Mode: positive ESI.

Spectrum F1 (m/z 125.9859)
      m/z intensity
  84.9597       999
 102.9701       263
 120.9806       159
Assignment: Probably not a sample metabolite as such: calcium adduct ion, CaC3H4NO2+. It comes off at 3.8 min.

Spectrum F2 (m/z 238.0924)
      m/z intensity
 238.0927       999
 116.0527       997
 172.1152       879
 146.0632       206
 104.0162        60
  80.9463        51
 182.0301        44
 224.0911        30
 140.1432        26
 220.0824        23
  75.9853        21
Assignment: Tentative formulas, best first: C9H20NO2S2+, score 0.84. If right, neutral C9H19NO2S2, [M+H]+. If C9H20NO2S2+: main product ions: 182.0301 C5H12NO2S2+, 172.1152 C9H18NS+, 146.0632 C6H12NOS+, 116.0527 C5H10NS+, 104.0162 C3H6NOS+, 80.9463 HOS2+. It comes off at 3.6 min.

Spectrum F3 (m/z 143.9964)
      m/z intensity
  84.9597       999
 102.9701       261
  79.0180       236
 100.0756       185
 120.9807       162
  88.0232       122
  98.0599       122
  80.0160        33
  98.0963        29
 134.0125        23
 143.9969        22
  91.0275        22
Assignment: Probably not a sample metabolite as such: calcium adduct ion, CaC3H6NO3+. It comes off at 3.6 min.

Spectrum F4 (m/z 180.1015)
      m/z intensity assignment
 180.1016       999 precursor
 152.0704       851 C8H10NO2+
 165.0782       239 C9H11NO2+•
 137.0469       237 C7H7NO2+•
 120.0440        45 C7H6NO+
 108.0806        31
 138.1277        18
Assignment: [M+H]+ of C10H13NO2; best candidate, uncertain: ethyl 4-(methylamino)benzoate, CCOC(=O)c1ccc(NC)cc1. Likely class: Benzene and substituted derivatives. It comes off at 3.7 min.
Candidates for C10H13NO2 [M+H]+, with the chance of each: ethyl 4-(methylamino)benzoate, CCOC(=O)c1ccc(NC)cc1: 54% | not listed: 46%

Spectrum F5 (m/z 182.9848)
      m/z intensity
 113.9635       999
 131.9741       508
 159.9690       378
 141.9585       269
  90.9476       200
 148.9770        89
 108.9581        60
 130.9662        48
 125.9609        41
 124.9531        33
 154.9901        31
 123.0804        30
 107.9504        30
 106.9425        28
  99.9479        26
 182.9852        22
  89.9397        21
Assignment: Reads as inorganic or metal-containing ion. It comes off at 3.4 min.

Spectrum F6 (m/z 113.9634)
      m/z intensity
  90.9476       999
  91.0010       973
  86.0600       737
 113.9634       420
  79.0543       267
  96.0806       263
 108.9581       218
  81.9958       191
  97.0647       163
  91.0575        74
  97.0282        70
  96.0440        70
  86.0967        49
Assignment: No confident match or formula. It comes off at 4.0 min.

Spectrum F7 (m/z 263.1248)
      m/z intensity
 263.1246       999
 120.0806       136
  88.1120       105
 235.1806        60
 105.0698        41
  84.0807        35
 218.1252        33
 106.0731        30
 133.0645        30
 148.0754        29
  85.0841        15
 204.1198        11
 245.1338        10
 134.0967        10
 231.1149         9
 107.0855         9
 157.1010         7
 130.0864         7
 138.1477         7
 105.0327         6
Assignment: By mass alone: 130.0864 C6H12NO2+, 120.0806 C8H10N+, 107.0855 C8H11+, 105.0698 C8H9+, 88.1120 C5H14N+, 84.0807 C5H10N+. It comes off at 3.4 min.

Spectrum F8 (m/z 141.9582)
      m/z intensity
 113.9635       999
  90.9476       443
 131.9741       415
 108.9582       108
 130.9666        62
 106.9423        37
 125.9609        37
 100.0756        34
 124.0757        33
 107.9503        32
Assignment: Reads as inorganic or metal-containing ion. It comes off at 3.6 min.

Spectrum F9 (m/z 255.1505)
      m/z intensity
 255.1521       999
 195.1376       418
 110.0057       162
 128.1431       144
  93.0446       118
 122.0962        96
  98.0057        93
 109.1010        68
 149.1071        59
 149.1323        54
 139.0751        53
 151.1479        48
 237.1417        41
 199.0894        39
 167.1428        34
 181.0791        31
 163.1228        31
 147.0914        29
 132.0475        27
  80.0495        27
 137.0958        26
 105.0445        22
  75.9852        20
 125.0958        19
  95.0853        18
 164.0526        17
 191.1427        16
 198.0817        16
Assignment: By mass alone: 167.1428 C11H19O+, 163.1228 C10H15N2+, 151.1479 C11H19+, 149.1323 C11H17+, 149.1071 C9H13N2+, 147.0914 C9H11N2+, 137.0958 C9H13O+, 128.1431 C8H18N+, 122.0962 C8H12N+, 109.1010 C8H13+, 105.0445 C6H5N2+, 93.0446 C5H5N2+, 80.0495 C5H6N+. It comes off at 3.8 min.

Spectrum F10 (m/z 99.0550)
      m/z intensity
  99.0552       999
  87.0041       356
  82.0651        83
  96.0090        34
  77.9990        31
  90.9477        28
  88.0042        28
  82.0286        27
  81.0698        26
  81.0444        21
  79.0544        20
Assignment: Tentative composition C4H7N2O+. It comes off at 3.6 min.

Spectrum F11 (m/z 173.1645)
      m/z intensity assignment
 130.1588       999 C8H20N+
 173.1646       901 precursor
 149.9404       281
 150.0142       221
 117.1020       206 C5H13N2O+
 156.1382       167 C9H18NO+
 122.0189       105
  90.9032       101
 100.0755        67 C5H10NO+
 131.9298        67
 128.1431        53 C8H18N+
 100.1118        44 C6H14N+
 145.1006        20
Assignment: [M+H]+ of C9H20N2O; best candidate, uncertain: 1,1-dibutylurea, CCCCN(CCCC)C(N)=O. It comes off at 3.4 min.
Candidates for C9H20N2O [M+H]+, with the chance of each: 1,1-dibutylurea, CCCCN(CCCC)C(N)=O: 53% | not listed: 47%

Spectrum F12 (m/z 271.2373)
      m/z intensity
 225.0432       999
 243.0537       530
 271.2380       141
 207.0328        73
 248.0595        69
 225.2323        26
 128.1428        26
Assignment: Composition C15H31N2O2+; not identified further. A better scan would help confirm this. Much of the strong signal is not assigned to this ion. It comes off at 3.3 min.

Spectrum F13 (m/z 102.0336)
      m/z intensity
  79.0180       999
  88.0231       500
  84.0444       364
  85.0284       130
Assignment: Not annotated. It comes off at 3.3 min.

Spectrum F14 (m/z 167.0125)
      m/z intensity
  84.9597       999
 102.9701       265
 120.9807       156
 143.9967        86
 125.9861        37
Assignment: Reads as inorganic or metal-containing ion. It comes off at 3.9 min.

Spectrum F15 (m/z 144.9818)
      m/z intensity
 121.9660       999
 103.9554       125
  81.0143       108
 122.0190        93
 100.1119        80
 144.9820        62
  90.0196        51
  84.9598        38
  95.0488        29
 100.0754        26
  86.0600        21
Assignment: Reads as inorganic or metal-containing ion. It comes off at 4.0 min.

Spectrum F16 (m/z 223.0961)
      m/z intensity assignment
 149.0231       999 C8H5O3+
 223.0974       172 precursor
 181.1330        47
 180.0432        41
Assignment: [M+H]+ of C12H14O4; a weak lead is Monobutyl phthalate, CCCCOC(=O)c1ccccc1C(=O)O or something close to it. It comes off at 3.6 min.
Candidates for C12H14O4 [M+H]+, with the chance of each: Monobutyl phthalate, CCCCOC(=O)c1ccccc1C(=O)O: 38% | Diethyl phthalate, CCOC(=O)c1ccccc1C(=O)OCC: 11% | not listed: 51%

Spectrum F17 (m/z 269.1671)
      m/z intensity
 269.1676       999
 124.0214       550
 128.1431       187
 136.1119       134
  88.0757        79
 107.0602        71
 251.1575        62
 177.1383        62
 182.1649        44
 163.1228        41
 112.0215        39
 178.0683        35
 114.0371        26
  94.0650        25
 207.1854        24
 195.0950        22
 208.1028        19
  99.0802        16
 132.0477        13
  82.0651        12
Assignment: Neutral losses: H2O to 251.1575. Tentative formulas, best first: C14H25N2OS+, score 0.84. If right, neutral C14H24N2OS, [M+H]+. If C14H25N2OS+: fragments: 251.1575 C14H23N2S+, 207.1854 C13H23N2+, 177.1383 C11H17N2+, 163.1228 C10H15N2+, 136.1119 C9H14N+, 128.1431 C8H18N+, 124.0214 C6H6NS+, 114.0371 C5H8NS+, 112.0215 C5H6NS+, 107.0602 C6H7N2+, 94.0650 C6H8N+, 88.0757 C4H10NO+. It comes off at 4.0 min.

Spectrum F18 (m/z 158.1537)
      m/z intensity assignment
 158.1538       999 precursor
 102.0912       319 C5H12NO+
 125.0024        54
 112.0756        52
  98.0599        26
 106.9917        24
  97.0074        23
 116.0706        22
 113.0598        11
  88.0757        10
 116.1065         9
  78.9971         9
 130.0870         7
Assignment: Likely formula C9H19NO ([M+H]+, ion C9H20NO+). A better scan would help confirm this. It comes off at 3.3 min.

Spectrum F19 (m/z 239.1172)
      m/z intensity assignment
 239.1174       999 precursor
 148.0629       156 C8H8N2O+•
 173.1187        96
  91.0541        75   C7H7+
 116.0527        57
 117.0566        56 C8H7N+•
 161.0709        29 C9H9N2O+
 221.1534        21
 105.0698        18   C8H9+
 147.0548        18 C8H7N2O+
 147.0664        18
 146.0627        14
 119.0851        14  C9H11+
 118.0648        13  C8H8N+
 133.1006        11
 129.0696         9  C10H9+
 104.0159         5
 146.0962         5
Assignment: Likely formula C15H14N2O ([M+H]+, ion C15H15N2O+). It comes off at 3.6 min.
Candidates for C15H14N2O [M+H]+, with the chance of each: 2-benzyl-1-methylindazol-3-one, Cn1c2ccccc2c(=O)n1Cc1ccccc1: 5% | 2-(2-phenylethyl)-1,3-benzoxazol-5-amine, Nc1ccc2oc(CCc3ccccc3)nc2c1: 5% | not listed: 90%

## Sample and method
Sample origin: Homo sapiens
Acquired on: Q Exactive
Preparation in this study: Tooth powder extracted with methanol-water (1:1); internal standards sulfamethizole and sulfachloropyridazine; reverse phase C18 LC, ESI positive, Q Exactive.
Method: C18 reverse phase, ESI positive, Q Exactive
Clinical group: no disease reported
Extract: methanol-water (1:1)
Material: tooth powder
Data set: phase2 1000 teeth
